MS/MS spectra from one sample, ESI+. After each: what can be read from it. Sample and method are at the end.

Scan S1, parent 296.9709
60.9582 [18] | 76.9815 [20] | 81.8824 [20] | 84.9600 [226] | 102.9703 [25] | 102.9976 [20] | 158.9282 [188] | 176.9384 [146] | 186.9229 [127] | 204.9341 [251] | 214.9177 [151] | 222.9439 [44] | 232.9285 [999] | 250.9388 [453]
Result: Reads as inorganic or metal-containing ion. (p = 0.80). Eluted at 3.6 min.

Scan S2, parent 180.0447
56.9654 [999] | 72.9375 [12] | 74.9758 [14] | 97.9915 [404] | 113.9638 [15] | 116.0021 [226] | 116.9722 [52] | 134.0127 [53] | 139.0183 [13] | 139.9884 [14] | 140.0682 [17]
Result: Reads as calcium adduct ion (CaC6H10N3O+). (p = 0.94). Eluted at 3.6 min.

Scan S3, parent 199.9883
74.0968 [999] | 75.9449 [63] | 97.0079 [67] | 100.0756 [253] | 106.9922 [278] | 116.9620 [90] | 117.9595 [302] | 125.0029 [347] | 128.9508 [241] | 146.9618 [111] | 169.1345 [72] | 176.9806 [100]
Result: Reads as inorganic or metal-containing ion. A better scan would help confirm this. (p = 0.78). Eluted at 3.7 min.

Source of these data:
Instrument: Q Exactive
Run type: blank
Method: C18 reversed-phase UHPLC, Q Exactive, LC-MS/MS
Data set: ONR - Primary - Standards
